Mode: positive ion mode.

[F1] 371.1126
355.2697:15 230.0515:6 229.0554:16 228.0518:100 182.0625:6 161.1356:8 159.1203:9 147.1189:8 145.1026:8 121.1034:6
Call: Small ions: 121.1034 C9H13+. Elutes at 4.9 min.

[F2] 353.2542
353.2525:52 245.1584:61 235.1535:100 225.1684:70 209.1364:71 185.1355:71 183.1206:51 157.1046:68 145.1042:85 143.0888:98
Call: Tentative composition C24H33O2+. Some main peaks are unassigned, so the spectrum may be mixed. Elutes at 5.0 min.

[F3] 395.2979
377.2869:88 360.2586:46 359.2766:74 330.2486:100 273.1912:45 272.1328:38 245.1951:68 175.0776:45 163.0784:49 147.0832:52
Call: Precursor loses H2O to 377.2869, H2O + NH3 to 360.2586, 2 H2O to 359.2766. Elutes at 4.9 min.

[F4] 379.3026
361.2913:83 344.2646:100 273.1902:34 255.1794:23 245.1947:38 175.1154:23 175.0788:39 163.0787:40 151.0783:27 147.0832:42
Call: Tentative composition C22H39N2O3+. Some main peaks are unassigned, so the spectrum may be mixed. Elutes at 5.0 min.

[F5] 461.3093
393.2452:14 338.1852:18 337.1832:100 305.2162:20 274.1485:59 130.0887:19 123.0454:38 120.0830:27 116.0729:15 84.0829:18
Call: Precursor loses C5H8 to 393.2452. Small ions: 130.0887 C6H12NO2+, 116.0729 C5H10NO2+, 84.0829 C5H10N+. Commonly read as 84.0829 (lysine or pipecolate immonium), though other structures fit. Elutes at 5.1 min.

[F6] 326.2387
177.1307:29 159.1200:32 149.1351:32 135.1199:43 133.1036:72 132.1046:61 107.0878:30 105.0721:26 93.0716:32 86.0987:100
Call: Small ions: 149.1351 C11H17+, 107.0878 C8H11+, 93.0716 C7H9+, 86.0987 C5H12N+. Commonly read as 86.0987 (leucine or isoleucine immonium), though other structures fit. Elutes at 4.9 min.

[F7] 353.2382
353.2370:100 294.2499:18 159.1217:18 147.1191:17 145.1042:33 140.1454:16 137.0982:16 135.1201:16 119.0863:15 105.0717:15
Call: Small ions: 140.1454 C9H18N+. Elutes at 4.8 min.

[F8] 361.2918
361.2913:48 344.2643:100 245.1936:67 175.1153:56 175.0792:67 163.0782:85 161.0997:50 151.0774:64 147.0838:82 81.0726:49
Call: Tentative composition C22H37N2O2+. Some main peaks are unassigned, so the spectrum may be mixed. Elutes at 5.0 min.

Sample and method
Organism or sample type: Mus musculus
Mass spectrometer: maXis
Study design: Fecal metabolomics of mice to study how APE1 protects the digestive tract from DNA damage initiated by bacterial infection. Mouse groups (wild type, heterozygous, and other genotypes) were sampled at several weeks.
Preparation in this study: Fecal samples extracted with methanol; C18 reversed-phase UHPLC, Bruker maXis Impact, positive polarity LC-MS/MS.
Extract: methanol
Method: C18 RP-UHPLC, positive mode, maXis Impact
Material: feces
Data set: SEED Mouse Fecal
Accession: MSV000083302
